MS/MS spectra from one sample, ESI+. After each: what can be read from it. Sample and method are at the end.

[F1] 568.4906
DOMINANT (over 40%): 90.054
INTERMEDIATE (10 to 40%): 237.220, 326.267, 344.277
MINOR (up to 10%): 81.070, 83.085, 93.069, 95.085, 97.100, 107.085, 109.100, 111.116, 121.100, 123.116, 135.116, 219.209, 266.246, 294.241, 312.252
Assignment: Ion C34H66NO5+, likely [M+H]+ of C34H65NO5; structure open. Observed at 6.1 min.
Ranked candidates for C34H65NO5 [M+H]+: COC(=O)CNC(=O)CC(CCCCCCCCCCC(C)C)OC(=O)CCCCCCCCCCCC(C)C (in silico): 8%; CCCCCCCCCCCCCC(CC(=O)NCC(=O)OC)OC(=O)CCCCCCCCCCCC(C)C (in silico): 7%; other: 85%
Assigned peaks: 344.277 = C19H38NO4+; 326.267 = C19H36NO3+; 266.246 = C17H32NO+; 237.220 = C16H29O+; 135.116 = C10H15+; 121.100 = C9H13+; 97.100 = C7H13+; 90.054 = C3H8NO2+; 83.085 = C6H11+; 81.070 = C6H9+

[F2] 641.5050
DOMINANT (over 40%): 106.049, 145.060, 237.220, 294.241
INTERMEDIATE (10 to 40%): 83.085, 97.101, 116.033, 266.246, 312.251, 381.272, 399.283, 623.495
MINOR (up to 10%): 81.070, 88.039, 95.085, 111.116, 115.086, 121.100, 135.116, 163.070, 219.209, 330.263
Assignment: Ion C36H69N2O7+, likely [M+H]+ of C36H68N2O7; structure open. Likely class: Carboxylic acids and derivatives. Observed at 6.1 min.
Ranked candidates for C36H68N2O7 [M+H]+: CC(C)CCCCCCCCCCCC(=O)OC(CCCCCCCCCCC(C)C)CC(=O)NCC(=O)NC(CO)C(=O)O: 10%; Topostin D (D640), CCCCCCCCCCCCCC(CC(=O)NCC(=O)NC(CO)C(=O)O)OC(=O)CCCCCCCCCCCC(C)C: 8%; other: 82%
Assigned peaks: 623.495 = C36H67N2O6+ (H2O lost); 399.283 = C21H39N2O5+; 381.272 = C21H37N2O4+; 330.263 = C18H36NO4+; 312.251 = C18H34NO3+; 294.241 = C18H32NO2+; 266.246 = C17H32NO+; 237.220 = C16H29O+; 219.209 = C16H27+; 163.070 = C5H11N2O4+; 145.060 = C5H9N2O3+; 135.116 = C10H15+; 121.100 = C9H13+; 116.033 = C4H6NO3+; 115.086 = C5H11N2O+; 111.116 = C8H15+; 106.049 = C3H8NO3+; 97.101 = C7H13+; 95.085 = C7H11+; 88.039 = C3H6NO2+; 83.085 = C6H11+; 81.070 = C6H9+

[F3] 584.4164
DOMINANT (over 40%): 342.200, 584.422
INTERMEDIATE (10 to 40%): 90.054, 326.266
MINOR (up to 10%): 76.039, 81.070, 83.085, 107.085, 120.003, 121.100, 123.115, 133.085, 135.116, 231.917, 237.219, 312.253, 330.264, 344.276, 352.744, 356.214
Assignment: Unassigned. Observed at 6.2 min.

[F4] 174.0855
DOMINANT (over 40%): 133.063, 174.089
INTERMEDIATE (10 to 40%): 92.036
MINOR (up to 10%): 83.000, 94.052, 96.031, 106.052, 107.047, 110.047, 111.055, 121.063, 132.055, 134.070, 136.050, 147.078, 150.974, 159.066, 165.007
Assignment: Unassigned. Observed at 6.2 min.

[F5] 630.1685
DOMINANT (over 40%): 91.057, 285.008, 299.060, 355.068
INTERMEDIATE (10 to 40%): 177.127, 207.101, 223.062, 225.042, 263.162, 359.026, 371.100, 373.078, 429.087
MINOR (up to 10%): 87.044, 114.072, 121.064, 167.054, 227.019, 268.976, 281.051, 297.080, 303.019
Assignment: Reads as siloxane background ion. Observed at 6.2 min.

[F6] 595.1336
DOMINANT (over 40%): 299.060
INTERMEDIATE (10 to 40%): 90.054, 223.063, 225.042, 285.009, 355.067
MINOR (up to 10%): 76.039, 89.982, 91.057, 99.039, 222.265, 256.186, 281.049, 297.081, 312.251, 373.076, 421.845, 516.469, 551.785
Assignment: Reads as siloxane background ion. Observed at 6.2 min.

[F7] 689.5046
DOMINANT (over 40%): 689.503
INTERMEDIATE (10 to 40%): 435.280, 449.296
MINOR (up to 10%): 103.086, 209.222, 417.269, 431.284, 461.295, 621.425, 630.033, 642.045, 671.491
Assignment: Tentatively COC(=O)C(CO)NC(=O)CNC(=O)CC(CCCCCCCCCCCC(C)C)OC(=O)CCC=CCCCCCCCC(C)C or a related isomer (C38H70N2O7, [M+Na]+). Likely class: Carboxylic acids and derivatives. Observed at 6.2 min.
Ranked candidates for C38H70N2O7 [M+Na]+: COC(=O)C(CO)NC(=O)CNC(=O)CC(CCCCCCCCCCCC(C)C)OC(=O)CCC=CCCCCCCCC(C)C: 28%; CCCCCC=CCCCCCCCC(=O)OC(CCCCCCCCC)CCCCCCCC(=O)NCC(=O)NC(CO)C(=O)O: 13%; CC(C)CCCCCCCC=CCCC(=O)OC(CCCCCCCCCCCC(C)C)CC(=O)NCCC(=O)NC(CO)C(=O)O (in silico): 3%; other: 56%
Assigned peaks: 689.503 = C38H70N2NaO7+ (precursor); 671.491 = C38H68N2NaO6+ (H2O lost); 461.295 = C24H42N2NaO5+; 431.284 = C23H40N2NaO4+; 417.269 = C22H38N2NaO4+

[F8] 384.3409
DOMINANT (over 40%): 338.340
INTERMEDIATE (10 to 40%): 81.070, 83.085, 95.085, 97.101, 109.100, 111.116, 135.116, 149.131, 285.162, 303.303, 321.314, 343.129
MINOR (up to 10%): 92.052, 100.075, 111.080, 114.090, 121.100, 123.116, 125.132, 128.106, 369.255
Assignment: No annotation. Observed at 6.5 min.

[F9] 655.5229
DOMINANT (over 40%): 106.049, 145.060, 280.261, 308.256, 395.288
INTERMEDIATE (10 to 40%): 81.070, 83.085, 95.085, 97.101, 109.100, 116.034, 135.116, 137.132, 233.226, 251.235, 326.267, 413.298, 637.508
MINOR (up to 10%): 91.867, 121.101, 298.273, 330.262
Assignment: Ion C37H71N2O7+, likely [M+H]+ of C37H70N2O7; structure open. Observed at 6.6 min.
Ranked candidates for C37H70N2O7 [M+H]+: CC(C)CCCCCCCCCCCC(=O)OC(CCCCCCCCCCCC(C)C)CC(=O)NCC(=O)NC(CO)C(=O)O: 30%; NAGlySer 15:0/17:0, CCCCCCCCCCCCCCC(=O)OC(CCCCCCCC)CCCCCCCC(=O)NCC(=O)NC(CO)C(=O)O: 3%; other: 67%
Assigned peaks: 637.508 = C37H69N2O6+ (H2O lost); 413.298 = C22H41N2O5+; 395.288 = C22H39N2O4+; 330.262 = C18H36NO4+; 326.267 = C19H36NO3+; 308.256 = C19H34NO2+; 298.273 = C18H36NO2+; 280.261 = C18H34NO+; 251.235 = C17H31O+; 233.226 = C17H29+; 145.060 = C5H9N2O3+; 137.132 = C10H17+; 135.116 = C10H15+; 121.101 = C9H13+; 116.034 = C4H6NO3+; 109.100 = C8H13+; 106.049 = C3H8NO3+; 97.101 = C7H13+; 95.085 = C7H11+; 83.085 = C6H11+; 81.070 = C6H9+

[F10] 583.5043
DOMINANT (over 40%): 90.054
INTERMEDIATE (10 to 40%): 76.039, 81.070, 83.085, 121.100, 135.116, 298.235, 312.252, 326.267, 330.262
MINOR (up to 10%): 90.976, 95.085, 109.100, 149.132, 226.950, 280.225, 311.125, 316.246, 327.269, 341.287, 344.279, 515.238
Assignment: Ion C34H67N2O5+, likely [M+NH4]+ of C34H63NO5; structure open. Observed at 6.6 min.
Ranked candidates for C34H63NO5 [M+NH4]+: 2-[8-[(Z)-hexadec-9-enoyl]oxyhexadecanoylamino]acetic acid, CCCCCCC=CCCCCCCCC(=O)OC(CCCCCCCC)CCCCCCC(=O)NCC(=O)O: 10%; CC(C)CCCCCCCC=CCCC(=O)OC(CCCCCCCCCCCC(C)C)CC(=O)NCC(=O)O: 7%; other: 83%
Assigned peaks: 344.279 = C19H38NO4+; 330.262 = C18H36NO4+; 326.267 = C19H36NO3+; 316.246 = C17H34NO4+; 312.252 = C18H34NO3+; 298.235 = C17H32NO3+; 280.225 = C17H30NO2+; 149.132 = C11H17+; 135.116 = C10H15+; 121.100 = C9H13+; 109.100 = C8H13+; 95.085 = C7H11+; 90.054 = C3H8NO2+; 83.085 = C6H11+; 81.070 = C6H9+; 76.039 = C2H6NO2+

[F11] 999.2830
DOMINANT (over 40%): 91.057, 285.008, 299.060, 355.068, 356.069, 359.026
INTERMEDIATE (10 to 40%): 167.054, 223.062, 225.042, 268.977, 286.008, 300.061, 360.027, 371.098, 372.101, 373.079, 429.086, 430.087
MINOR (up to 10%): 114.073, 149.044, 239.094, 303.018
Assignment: Reads as siloxane background ion. Observed at 6.7 min.

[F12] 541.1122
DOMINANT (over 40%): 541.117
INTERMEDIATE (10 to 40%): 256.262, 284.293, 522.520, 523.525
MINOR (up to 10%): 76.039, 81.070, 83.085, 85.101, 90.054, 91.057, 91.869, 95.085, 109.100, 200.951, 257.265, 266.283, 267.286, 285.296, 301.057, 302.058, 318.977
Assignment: No confident match or formula. Observed at 6.8 min.

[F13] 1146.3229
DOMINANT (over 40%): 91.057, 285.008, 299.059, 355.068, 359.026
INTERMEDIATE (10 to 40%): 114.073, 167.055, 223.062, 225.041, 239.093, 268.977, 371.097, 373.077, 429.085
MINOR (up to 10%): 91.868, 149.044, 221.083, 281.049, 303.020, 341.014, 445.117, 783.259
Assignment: Reads as siloxane background ion. Observed at 7.0 min.

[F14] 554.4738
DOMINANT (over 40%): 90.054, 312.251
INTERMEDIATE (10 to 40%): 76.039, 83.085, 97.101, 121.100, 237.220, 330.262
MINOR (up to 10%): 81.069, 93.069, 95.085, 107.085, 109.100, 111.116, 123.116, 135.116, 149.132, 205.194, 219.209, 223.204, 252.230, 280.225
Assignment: Tentatively CC(C)CCCCCCCCCCCC(=O)OC(CCCCCCCCCCC(C)C)CC(=O)NCC(=O)O or a related isomer (C33H63NO5, [M+H]+). Likely class: Carboxylic acids and derivatives. Observed at 7.0 min.
Ranked candidates for C33H63NO5 [M+H]+: Topostin B-553, CCCCCCCCCCCCCC(CC(=O)NCC(=O)O)OC(=O)CCCCCCCCCCCC(C)C: 10%; CC(C)CCCCCCCCCCCC(=O)OC(CCCCCCCCCCC(C)C)CC(=O)NCC(=O)O: 5%; other: 85%
Assigned peaks: 330.262 = C18H36NO4+; 312.251 = C18H34NO3+; 252.230 = C16H30NO+; 237.220 = C16H29O+; 223.204 = C15H27O+; 219.209 = C16H27+; 205.194 = C15H25+; 149.132 = C11H17+; 135.116 = C10H15+; 123.116 = C9H15+; 121.100 = C9H13+; 109.100 = C8H13+; 97.101 = C7H13+; 95.085 = C7H11+; 90.054 = C3H8NO2+; 83.085 = C6H11+; 81.069 = C6H9+; 76.039 = C2H6NO2+

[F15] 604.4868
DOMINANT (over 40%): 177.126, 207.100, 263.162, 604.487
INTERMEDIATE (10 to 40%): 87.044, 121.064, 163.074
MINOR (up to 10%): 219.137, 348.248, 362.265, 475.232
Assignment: Formula candidates: C37H66NO5+ (score 0.20, explains 91%). Observed at 7.0 min.

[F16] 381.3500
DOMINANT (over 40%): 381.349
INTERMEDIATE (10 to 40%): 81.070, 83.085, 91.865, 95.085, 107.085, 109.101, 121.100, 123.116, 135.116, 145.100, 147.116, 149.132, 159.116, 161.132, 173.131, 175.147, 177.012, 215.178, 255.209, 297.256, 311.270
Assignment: Composition C28H45+; not identified further. Observed at 7.2 min.
Ranked candidates for C28H46O [M+H-H2O]+: 24-Methylenecholesterol, C=C(CCC(C)C1CCC2C3CC=C4CC(O)CCC4(C)C3CCC12C)C(C)C: 12%; other: 88%
Assigned peaks: 381.349 = C28H45+ (precursor); 311.270 = C23H35+ (C5H10 lost); 297.256 = C22H33+ (C6H12 lost); 255.209 = C19H27+ (C9H18 lost); 215.178 = C16H23+ (C12H22 lost); 175.147 = C13H19+; 173.131 = C13H17+; 161.132 = C12H17+; 159.116 = C12H15+; 149.132 = C11H17+; 147.116 = C11H15+; 145.100 = C11H13+; 135.116 = C10H15+; 123.116 = C9H15+; 121.100 = C9H13+; 109.101 = C8H13+; 107.085 = C8H11+; 95.085 = C7H11+; 83.085 = C6H11+; 81.070 = C6H9+

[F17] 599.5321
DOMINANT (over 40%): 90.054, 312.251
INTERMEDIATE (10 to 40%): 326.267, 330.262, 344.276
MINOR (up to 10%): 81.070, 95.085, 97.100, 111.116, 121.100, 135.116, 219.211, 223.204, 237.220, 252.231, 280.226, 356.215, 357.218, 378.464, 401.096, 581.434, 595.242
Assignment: Tentatively 2-(8-octadecanoyloxypentadecanoylamino)acetic acid, CCCCCCCCCCCCCCCCCC(=O)OC(CCCCCCC)CCCCCCC(=O)NCC(=O)O or a related isomer (C35H67NO5, [M+NH4]+). Likely class: Carboxylic acids and derivatives. Observed at 7.2 min.
Assigned peaks: 344.276 = C19H38NO4+; 330.262 = C18H36NO4+; 326.267 = C19H36NO3+; 312.251 = C18H34NO3+; 237.220 = C16H29O+; 223.204 = C15H27O+; 121.100 = C9H13+; 97.100 = C7H13+; 90.054 = C3H8NO2+; 81.070 = C6H9+

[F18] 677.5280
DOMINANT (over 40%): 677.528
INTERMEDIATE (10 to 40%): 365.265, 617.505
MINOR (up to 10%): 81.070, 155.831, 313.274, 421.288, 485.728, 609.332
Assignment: Precursor loses C2H4O2 to 617.505. Observed at 7.4 min.

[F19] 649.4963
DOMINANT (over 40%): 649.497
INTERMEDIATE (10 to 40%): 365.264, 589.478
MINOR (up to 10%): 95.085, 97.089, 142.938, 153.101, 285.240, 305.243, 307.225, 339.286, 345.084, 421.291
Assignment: Formula candidates: C34H69N2O9+ (score 0.43, explains 83%). Observed at 7.5 min.

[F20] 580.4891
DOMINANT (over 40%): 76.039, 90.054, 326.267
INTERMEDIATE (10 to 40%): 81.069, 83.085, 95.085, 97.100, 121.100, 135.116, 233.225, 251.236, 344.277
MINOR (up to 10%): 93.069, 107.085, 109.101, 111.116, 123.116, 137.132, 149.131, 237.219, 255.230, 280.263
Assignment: Tentatively 2-[9-[(Z)-hexadec-9-enoyl]oxyheptadecanoylamino]acetic acid, CCCCCCC=CCCCCCCCC(=O)OC(CCCCCCCC)CCCCCCCC(=O)NCC(=O)O or a related isomer (C35H65NO5, [M+H]+). Likely class: Carboxylic acids and derivatives. Observed at 7.5 min.
Assigned peaks: 344.277 = C19H38NO4+; 326.267 = C19H36NO3+; 280.263 = C18H34NO+; 255.230 = C16H31O2+; 251.236 = C17H31O+; 237.219 = C16H29O+; 233.225 = C17H29+; 149.131 = C11H17+; 137.132 = C10H17+; 135.116 = C10H15+; 123.116 = C9H15+; 121.100 = C9H13+; 111.116 = C8H15+; 109.101 = C8H13+; 107.085 = C8H11+; 97.100 = C7H13+; 95.085 = C7H11+; 93.069 = C7H9+; 90.054 = C3H8NO2+; 83.085 = C6H11+; 81.069 = C6H9+; 76.039 = C2H6NO2+

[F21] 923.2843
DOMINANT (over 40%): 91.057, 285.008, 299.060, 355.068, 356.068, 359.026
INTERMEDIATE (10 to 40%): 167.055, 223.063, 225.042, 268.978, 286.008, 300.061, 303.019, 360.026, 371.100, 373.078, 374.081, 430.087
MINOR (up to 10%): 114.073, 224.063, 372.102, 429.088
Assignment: Reads as siloxane background ion. Observed at 7.6 min.

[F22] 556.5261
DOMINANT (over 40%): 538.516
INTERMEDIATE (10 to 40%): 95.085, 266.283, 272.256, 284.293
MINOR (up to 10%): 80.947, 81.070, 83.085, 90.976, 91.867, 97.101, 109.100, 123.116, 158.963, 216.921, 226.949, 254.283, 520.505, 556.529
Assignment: Probably Cer 34:0;O3, C34H69NO4, as [M+H]+. Observed at 7.9 min.
Assigned peaks: 556.529 = C34H70NO4+ (precursor); 538.516 = C34H68NO3+ (H2O lost); 520.505 = C34H66NO2+ (2 H2O lost); 284.293 = C18H38NO+; 272.256 = C16H34NO2+; 266.283 = C18H36N+; 254.283 = C17H36N+; 109.100 = C8H13+; 97.101 = C7H13+; 95.085 = C7H11+; 83.085 = C6H11+; 81.070 = C6H9+

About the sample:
Instrument: Q Exactive
Sample metadata: run type: blank
Project: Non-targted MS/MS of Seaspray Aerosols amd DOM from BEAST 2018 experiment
